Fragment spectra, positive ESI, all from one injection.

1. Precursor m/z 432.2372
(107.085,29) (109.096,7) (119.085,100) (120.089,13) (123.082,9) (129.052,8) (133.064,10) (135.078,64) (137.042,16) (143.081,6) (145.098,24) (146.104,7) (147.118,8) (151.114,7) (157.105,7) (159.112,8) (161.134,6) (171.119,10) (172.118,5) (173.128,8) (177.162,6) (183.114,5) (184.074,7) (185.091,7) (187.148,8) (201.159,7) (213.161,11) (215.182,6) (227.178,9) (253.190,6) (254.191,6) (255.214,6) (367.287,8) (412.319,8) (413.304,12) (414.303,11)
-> Tentative composition C24H34NO6+. Some main peaks are unassigned, so the spectrum may be mixed. RT = 326 s

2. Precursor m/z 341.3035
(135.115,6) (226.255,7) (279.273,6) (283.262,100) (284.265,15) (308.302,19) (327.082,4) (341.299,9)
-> Tentative composition C21H41O3+. RT = 377 s.
Candidates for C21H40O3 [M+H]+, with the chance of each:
  1-hydroxypropyl (E)-octadec-9-enoate, CCCCCCCCC=CCCCCCCCC(=O)OC(O)CC, p=0.07
  2-prop-2-enoxyethyl hexadecanoate, C=CCOCCOC(=O)CCCCCCCCCCCCCCC (in silico), p=0.03
  something else, p=0.90
Fragment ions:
  m/z 341.299 C21H41O3+ precursor
  m/z 283.262 C18H35O2+ (C3H6O lost)
  m/z 135.115 C10H15+

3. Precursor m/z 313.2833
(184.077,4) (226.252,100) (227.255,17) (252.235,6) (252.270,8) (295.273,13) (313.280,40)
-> Tentative composition C18H37N2O2+. RT = 388 s.
Fragment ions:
  m/z 313.280 C18H37N2O2+ precursor
  m/z 295.273 C18H35N2O+ (H2O lost)
  m/z 226.252 C15H32N+ (C3H5NO2 lost)

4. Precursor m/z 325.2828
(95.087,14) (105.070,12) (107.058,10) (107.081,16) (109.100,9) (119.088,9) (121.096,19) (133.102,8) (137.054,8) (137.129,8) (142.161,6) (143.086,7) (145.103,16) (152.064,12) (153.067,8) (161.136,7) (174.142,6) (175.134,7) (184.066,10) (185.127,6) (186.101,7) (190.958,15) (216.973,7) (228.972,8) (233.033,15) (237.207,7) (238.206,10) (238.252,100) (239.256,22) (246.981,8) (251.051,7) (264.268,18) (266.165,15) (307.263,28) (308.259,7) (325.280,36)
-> Candidate ion formulas, none certain: C19H37N2O2+ 0.70. If right, neutral C19H36N2O2, [M+H]+. Assuming C19H37N2O2+: fragments: 308.259 C19H34NO2+, 264.268 C18H34N+, 238.252 C16H32N+, 185.127 C9H17N2O2+, 143.086 C11H11+, 133.102 C10H13+, 121.096 C4H13N2O2+, 109.100 C8H13+, 107.081 C3H11N2O2+, 107.058 C6H7N2+, 105.070 C8H9+. RT = 392 s

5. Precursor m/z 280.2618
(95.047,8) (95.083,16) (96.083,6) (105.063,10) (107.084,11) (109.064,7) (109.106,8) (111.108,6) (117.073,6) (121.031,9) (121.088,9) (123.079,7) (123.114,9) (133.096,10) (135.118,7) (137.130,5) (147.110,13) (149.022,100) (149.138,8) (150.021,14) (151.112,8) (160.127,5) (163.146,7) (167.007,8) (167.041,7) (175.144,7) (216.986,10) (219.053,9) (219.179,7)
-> The ion is C18H34NO+. A better scan would help confirm this. Some main peaks are unassigned, so the spectrum may be mixed. RT = 410 s

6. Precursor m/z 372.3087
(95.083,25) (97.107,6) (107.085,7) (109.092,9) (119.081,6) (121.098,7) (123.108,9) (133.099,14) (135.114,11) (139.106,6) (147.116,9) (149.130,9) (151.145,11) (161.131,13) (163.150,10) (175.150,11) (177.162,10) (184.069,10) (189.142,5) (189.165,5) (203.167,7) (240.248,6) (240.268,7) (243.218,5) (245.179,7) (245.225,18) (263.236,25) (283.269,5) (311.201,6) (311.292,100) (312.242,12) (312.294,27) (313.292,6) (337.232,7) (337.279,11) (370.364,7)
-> Tentative composition C21H42NO4+. RT = 415 s.
Fragment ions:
  m/z 311.292 C20H39O2+ (CH3NO2 lost)
  m/z 263.236 C18H31O+
  m/z 245.225 C18H29+
  m/z 240.268 C16H34N+
  m/z 177.162 C13H21+
  m/z 161.131 C12H17+
  m/z 147.116 C11H15+
  m/z 107.085 C8H11+

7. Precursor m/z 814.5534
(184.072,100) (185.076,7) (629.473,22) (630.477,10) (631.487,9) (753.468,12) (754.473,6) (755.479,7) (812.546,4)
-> A weak lead: PC 36:4;O2, C44H80NO10P, [M+H]+. RT = 454 s.
Fragment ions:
  m/z 755.479 C41H72O10P+ (C3H9N lost)
  m/z 184.072 C5H15NO4P+

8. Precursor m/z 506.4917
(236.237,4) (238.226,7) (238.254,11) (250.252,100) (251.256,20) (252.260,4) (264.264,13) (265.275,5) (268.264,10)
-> A weak lead: Cer 33:1;O2, C33H65NO3, [M+H-H2O]+. A better scan would help confirm this. RT = 551 s.
Fragment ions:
  m/z 268.264 C17H34NO+
  m/z 250.252 C17H32N+
  m/z 236.237 C16H30N+

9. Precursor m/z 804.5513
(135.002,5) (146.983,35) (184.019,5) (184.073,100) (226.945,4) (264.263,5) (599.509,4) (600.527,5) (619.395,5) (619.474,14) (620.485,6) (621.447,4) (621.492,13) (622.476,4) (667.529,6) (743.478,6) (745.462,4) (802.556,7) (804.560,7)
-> C46H79NO8P+; most likely C46H78NO8P as [M+H]+. No structure assigned. Class: Glycerophospholipids. RT = 624 s.
Fragment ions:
  m/z 599.509 C36H72O4P+
  m/z 184.073 C5H15NO4P+
  m/z 146.983 C4H4O4P+

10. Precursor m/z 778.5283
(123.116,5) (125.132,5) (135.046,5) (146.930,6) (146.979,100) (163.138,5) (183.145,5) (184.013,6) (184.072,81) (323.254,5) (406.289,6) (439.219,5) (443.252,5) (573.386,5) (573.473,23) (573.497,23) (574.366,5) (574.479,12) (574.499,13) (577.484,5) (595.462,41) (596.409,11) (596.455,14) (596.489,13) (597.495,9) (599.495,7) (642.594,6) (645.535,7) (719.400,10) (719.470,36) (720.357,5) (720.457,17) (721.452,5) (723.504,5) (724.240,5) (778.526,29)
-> Tentative composition C44H77NO8P+. A better scan would help confirm this. RT = 661 s.
Fragment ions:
  m/z 778.526 C44H77NO8P+ precursor
  m/z 720.457 C40H67NO8P+ (C4H10 lost)
  m/z 645.535 C41H74O3P+
  m/z 574.479 C36H64NO4+
  m/z 573.386 C31H58O7P+
  m/z 443.252 C23H40O6P+
  m/z 439.219 C23H36O6P+
  m/z 323.254 C20H35O3+
  m/z 184.072 C5H15NO4P+
  m/z 125.132 C9H17+
  m/z 123.116 C9H15+

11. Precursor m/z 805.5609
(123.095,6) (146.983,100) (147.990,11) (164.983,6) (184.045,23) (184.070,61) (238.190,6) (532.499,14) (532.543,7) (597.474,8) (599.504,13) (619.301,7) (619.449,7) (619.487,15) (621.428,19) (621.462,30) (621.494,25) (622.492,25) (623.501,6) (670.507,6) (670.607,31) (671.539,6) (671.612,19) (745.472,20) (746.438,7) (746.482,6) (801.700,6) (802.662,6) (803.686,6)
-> Tentative composition C46H79NO8P+. The selected precursor is its M+1 isotope peak. RT = 683 s

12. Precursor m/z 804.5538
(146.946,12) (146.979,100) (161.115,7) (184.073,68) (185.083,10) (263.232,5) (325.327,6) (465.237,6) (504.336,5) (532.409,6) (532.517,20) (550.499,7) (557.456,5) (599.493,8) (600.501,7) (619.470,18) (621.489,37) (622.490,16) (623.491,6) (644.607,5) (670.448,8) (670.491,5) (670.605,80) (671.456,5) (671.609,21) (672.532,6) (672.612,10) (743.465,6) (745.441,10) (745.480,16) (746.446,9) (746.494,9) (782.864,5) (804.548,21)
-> Tentative composition C46H79NO8P+. RT = 703 s

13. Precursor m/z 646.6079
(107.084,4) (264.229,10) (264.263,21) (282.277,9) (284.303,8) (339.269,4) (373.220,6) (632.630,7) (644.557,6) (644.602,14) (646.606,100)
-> Tentative composition C42H80NO3+. RT = 724 s

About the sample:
Source given for the study: animalia
Acquired on: maXis
Preparation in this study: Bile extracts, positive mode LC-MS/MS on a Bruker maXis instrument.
Method: positive mode LC-MS/MS, maXis
Material: bile
Project: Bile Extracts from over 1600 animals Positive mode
Tags: Bile Acids, Animals, Bile Salts
